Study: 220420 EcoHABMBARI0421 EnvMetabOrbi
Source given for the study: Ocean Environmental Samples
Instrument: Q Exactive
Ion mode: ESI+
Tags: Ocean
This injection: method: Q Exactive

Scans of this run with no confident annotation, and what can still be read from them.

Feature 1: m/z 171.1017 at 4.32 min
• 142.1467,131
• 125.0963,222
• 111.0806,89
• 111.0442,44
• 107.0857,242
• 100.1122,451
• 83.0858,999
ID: Likely formula C9H14O3 ([M+H]+, ion C9H15O3+). Class: Lactones.
Fragment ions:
  83.0858 = C6H11+ (loss of C3H4O3)
  107.0857 = C8H11+ (loss of CH2O2 + H2O)
  111.0442 = C6H7O2+ (loss of C3H8O)
  111.0806 = C7H11O+ (loss of C2H4O2)
  125.0963 = C8H13O+ (loss of CH2O2)

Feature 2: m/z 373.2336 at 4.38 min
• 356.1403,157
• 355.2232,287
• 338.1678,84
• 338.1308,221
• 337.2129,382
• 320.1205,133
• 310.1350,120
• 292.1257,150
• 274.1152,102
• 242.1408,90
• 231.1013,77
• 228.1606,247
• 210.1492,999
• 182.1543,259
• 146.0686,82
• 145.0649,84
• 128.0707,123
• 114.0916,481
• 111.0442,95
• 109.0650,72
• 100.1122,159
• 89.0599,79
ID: Tentatively O=C(O)CCCCC(=O)NCCCCCCNC(=O)CCCCC(=O)O or a related isomer (C18H32N2O6, [M+H]+). Class: Carboxylic acids and derivatives.
Chance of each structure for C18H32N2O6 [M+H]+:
  O=C(O)CCCCC(=O)NCCCCCCNC(=O)CCCCC(=O)O (24%)
  other (76%)
Fragment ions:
  89.0599 = C4H9O2+
  100.1122 = C6H14N+
  109.0650 = C7H9O+
  111.0442 = C6H7O2+
  114.0916 = C6H12NO+
  128.0707 = C6H10NO2+
  145.0649 = C10H9O+
  182.1543 = C11H20NO+
  210.1492 = C12H20NO2+
  228.1606 = C12H22NO3+
  337.2129 = C18H29N2O4+ (loss of 2 H2O)
  355.2232 = C18H31N2O5+ (loss of H2O)

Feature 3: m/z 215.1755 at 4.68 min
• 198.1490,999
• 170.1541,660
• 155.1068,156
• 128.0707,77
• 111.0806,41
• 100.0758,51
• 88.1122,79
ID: Tentatively N'-pentylhexanediamide, CCCCCNC(=O)CCCCC(N)=O (C11H22N2O2, [M+H]+). Class: Fatty Acyls.
Chance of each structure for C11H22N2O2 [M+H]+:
  N'-pentylhexanediamide, CCCCCNC(=O)CCCCC(N)=O (53%)
  N'-(3-methylbutyl)hexanediamide, CC(C)CCNC(=O)CCCCC(N)=O (9%)
  other (38%)
Fragment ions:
  88.1122 = C5H14N+
  100.0758 = C5H10NO+
  111.0806 = C7H11O+
  128.0707 = C6H10NO2+ (loss of C5H13N)
  155.1068 = C9H15O2+ (loss of C2H8N2)
  170.1541 = C10H20NO+ (loss of CH3NO)
  198.1490 = C11H20NO2+ (loss of NH3)

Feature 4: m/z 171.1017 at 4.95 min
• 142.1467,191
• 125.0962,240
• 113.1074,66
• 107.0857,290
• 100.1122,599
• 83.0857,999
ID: Likely formula C9H14O3 ([M+H]+, ion C9H15O3+). Class: Lactones.
Fragment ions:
  83.0857 = C6H11+ (loss of C3H4O3)
  107.0857 = C8H11+ (loss of CH2O2 + H2O)
  125.0962 = C8H13O+ (loss of CH2O2)

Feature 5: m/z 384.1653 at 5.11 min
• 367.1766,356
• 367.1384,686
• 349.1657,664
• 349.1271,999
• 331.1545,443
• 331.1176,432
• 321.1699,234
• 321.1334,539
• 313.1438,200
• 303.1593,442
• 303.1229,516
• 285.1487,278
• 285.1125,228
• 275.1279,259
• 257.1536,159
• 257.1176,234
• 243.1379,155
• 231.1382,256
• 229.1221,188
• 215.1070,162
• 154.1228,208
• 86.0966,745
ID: The ion is C18H26NO8+.
Fragment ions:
  154.1228 = C9H16NO+
  215.1070 = C14H15O2+
  229.1221 = C15H17O2+
  231.1382 = C15H19O2+
  243.1379 = C16H19O2+
  257.1176 = C16H17O3+
  257.1536 = C17H21O2+
  275.1279 = C16H19O4+
  285.1125 = C17H17O4+ (loss of CH9NO4)
  303.1229 = C17H19O5+ (loss of CH7NO3)
  321.1334 = C17H21O6+ (loss of CH5NO2)
  331.1176 = C18H19O6+ (loss of 2 H2O + NH3)
  367.1384 = C18H23O8+ (loss of NH3)

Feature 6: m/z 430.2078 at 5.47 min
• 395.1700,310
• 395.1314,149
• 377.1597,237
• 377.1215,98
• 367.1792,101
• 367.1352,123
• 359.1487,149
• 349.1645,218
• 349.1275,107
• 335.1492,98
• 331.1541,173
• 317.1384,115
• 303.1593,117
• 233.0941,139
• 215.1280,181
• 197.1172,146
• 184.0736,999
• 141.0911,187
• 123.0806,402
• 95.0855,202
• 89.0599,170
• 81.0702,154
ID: Mass differences fit H2O + NH3 to 395.1700. Ranked ion formulas (unconfirmed): C20H32NO9+, score 0.79. Under C20H32NO9+: peaks explained: 395.1700 C20H27O8+, 377.1597 C20H25O7+, 359.1487 C20H23O6+, 349.1645 C19H25O6+, 349.1275 C18H21O7+, 335.1492 C18H23O6+, 331.1541 C19H23O5+, 317.1384 C18H21O5+, 303.1593 C18H23O4+, 215.1280 C11H19O4+, 197.1172 C11H17O3+, 141.0911 C8H13O2+, 123.0806 C8H11O+, 95.0855 C7H11+, 89.0599 C4H9O2+, 81.0702 C6H9+.

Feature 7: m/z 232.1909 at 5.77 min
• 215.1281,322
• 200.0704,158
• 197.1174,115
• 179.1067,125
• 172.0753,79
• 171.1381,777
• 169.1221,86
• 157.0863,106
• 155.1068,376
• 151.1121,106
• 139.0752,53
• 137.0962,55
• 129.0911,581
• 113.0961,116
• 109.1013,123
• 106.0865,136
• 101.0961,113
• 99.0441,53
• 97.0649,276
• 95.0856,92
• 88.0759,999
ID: Likely formula C12H25NO3 ([M+H]+, ion C12H26NO3+). Class: Fatty Acyls.
Chance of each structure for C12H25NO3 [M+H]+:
  N,N-bis(2-hydroxyethyl)octanamide, CCCCCCCC(=O)N(CCO)CCO (42%)
  other (58%)
Fragment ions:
  88.0759 = C4H10NO+
  95.0856 = C7H11+
  97.0649 = C6H9O+
  99.0441 = C5H7O2+
  101.0961 = C6H13O+
  106.0865 = C4H12NO2+
  109.1013 = C8H13+
  113.0961 = C7H13O+
  129.0911 = C7H13O2+
  137.0962 = C9H13O+ (loss of C3H13NO2)
  151.1121 = C10H15O+ (loss of C2H11NO2)
  155.1068 = C9H15O2+ (loss of C3H11NO)
  169.1221 = C10H17O2+ (loss of C2H9NO)
  171.1381 = C10H19O2+ (loss of C2H7NO)

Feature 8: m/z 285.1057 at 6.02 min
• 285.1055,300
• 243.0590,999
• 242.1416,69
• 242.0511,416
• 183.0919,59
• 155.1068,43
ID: Tentative composition C16H17N2OS+.
Fragment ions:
  183.0919 = C12H11N2+
  242.0511 = C13H10N2OS+•
  243.0590 = C13H11N2OS+ (loss of C3H6)
  285.1055 = precursor

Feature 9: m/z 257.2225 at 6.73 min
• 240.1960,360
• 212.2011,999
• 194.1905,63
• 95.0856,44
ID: The ion is C14H29N2O2+. This scan alone may not settle the call.
Fragment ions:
  95.0856 = C7H11+
  194.1905 = C13H24N+ (loss of CH5NO2)
  212.2011 = C13H26NO+ (loss of CH3NO)
  240.1960 = C14H26NO2+ (loss of NH3)

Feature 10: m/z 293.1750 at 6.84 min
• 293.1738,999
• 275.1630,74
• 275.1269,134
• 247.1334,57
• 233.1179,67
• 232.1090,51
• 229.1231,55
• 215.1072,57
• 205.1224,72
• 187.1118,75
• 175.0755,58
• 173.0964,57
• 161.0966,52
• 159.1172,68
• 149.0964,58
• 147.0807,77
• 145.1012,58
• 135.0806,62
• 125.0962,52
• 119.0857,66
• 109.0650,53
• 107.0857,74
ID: The ion is C17H25O4+.
Fragment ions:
  107.0857 = C8H11+
  109.0650 = C7H9O+
  119.0857 = C9H11+
  125.0962 = C8H13O+
  135.0806 = C9H11O+
  145.1012 = C11H13+
  147.0807 = C10H11O+
  149.0964 = C10H13O+
  159.1172 = C12H15+
  161.0966 = C11H13O+
  173.0964 = C12H13O+
  175.0755 = C11H11O2+
  187.1118 = C13H15O+
  205.1224 = C13H17O2+ (loss of C4H8O2)
  215.1072 = C14H15O2+ (loss of C3H10O2)
  229.1231 = C15H17O2+ (loss of C2H8O2)
  232.1090 = C14H16O3+•
  233.1179 = C14H17O3+ (loss of C3H8O)
  247.1334 = C15H19O3+ (loss of C2H6O)
  293.1738 = precursor

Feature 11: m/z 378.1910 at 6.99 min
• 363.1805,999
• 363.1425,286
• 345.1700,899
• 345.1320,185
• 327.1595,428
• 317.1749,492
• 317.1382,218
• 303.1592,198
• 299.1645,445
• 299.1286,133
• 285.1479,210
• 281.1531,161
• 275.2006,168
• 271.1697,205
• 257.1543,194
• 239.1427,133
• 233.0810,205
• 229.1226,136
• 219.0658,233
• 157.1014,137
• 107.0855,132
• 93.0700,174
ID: Tentative composition C20H28NO6+.
Fragment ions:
  93.0700 = C7H9+
  107.0855 = C8H11+
  157.1014 = C12H13+
  219.0658 = C12H11O4+
  229.1226 = C15H17O2+
  233.0810 = C13H13O4+
  239.1427 = C17H19O+
  257.1543 = C17H21O2+
  271.1697 = C18H23O2+
  275.2006 = C18H27O2+
  281.1531 = C19H21O2+ (loss of CH7NO4)
  285.1479 = C18H21O3+ (loss of C2H7NO3)
  299.1286 = C18H19O4+ (loss of C2H9NO2)
  299.1645 = C19H23O3+ (loss of CH5NO3)
  303.1592 = C18H23O4+ (loss of C2H5NO2)
  317.1382 = C18H21O5+ (loss of C2H7NO)
  317.1749 = C19H25O4+ (loss of CH3NO2)

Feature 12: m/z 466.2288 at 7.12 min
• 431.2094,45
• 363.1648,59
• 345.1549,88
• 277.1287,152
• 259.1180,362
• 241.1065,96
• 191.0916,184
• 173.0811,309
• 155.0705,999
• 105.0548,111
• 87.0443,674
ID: Likely CC(O)CC(=O)OC(C)CC(=O)OC(C)CC(=O)OC(C)CC(=O)OC(C)CC(=O)O (C20H32O11, [M+NH4]+). Class: Carboxylic acids and derivatives.
Chance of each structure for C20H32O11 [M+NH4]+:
  CC(O)CC(=O)OC(C)CC(=O)OC(C)CC(=O)OC(C)CC(=O)OC(C)CC(=O)O (73%)
  other (27%)
Fragment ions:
  87.0443 = C4H7O2+
  105.0548 = C4H9O3+
  155.0705 = C8H11O3+
  173.0811 = C8H13O4+
  191.0916 = C8H15O5+
  241.1065 = C12H17O5+
  259.1180 = C12H19O6+
  277.1287 = C12H21O7+
  345.1549 = C16H25O8+
  363.1648 = C16H27O9+

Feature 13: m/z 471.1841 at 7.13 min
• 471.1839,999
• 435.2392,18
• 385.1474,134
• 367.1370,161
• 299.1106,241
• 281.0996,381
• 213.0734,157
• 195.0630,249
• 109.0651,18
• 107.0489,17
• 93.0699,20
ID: Likely CC(O)CC(=O)OC(C)CC(=O)OC(C)CC(=O)OC(C)CC(=O)OC(C)CC(=O)O (C20H32O11, [M+Na]+). Class: Carboxylic acids and derivatives.
Chance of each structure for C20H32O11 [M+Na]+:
  CC(O)CC(=O)OC(C)CC(=O)OC(C)CC(=O)OC(C)CC(=O)OC(C)CC(=O)O (77%)
  other (23%)
Fragment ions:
  93.0699 = C7H9+
  107.0489 = C7H7O+
  109.0651 = C7H9O+
  195.0630 = C8H12NaO4+
  213.0734 = C8H14NaO5+
  281.0996 = C12H18NaO6+
  299.1106 = C12H20NaO7+
  367.1370 = C16H24NaO8+
  385.1474 = C16H26NaO9+ (loss of C4H6O2)
  471.1839 = precursor

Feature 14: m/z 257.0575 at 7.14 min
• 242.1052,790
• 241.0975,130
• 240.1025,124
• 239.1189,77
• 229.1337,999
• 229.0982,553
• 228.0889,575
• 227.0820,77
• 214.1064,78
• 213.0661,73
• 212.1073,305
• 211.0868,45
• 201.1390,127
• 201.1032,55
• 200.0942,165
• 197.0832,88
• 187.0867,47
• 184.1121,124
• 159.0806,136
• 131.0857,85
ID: Mass differences fit H3PO4 to 159.0806. Small ions: 131.0857 C10H11+.

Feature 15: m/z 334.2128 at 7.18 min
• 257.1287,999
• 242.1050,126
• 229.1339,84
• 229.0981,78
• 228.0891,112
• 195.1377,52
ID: Tentative composition C18H28N3O3+. The call may need more than this one scan.
Chance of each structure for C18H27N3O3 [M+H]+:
  CC(=O)NCCCNCCCCNC(=O)C=Cc1ccc(O)cc1 (in silico) (8%)
  CC(=O)NCCCCNCCCNC(=O)C=Cc1ccc(O)cc1 (in silico) (4%)
  other (88%)
Fragment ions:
  195.1377 = C12H19O2+
  229.1339 = C14H17N2O+
  257.1287 = C15H17N2O2+ (loss of C3H11NO)
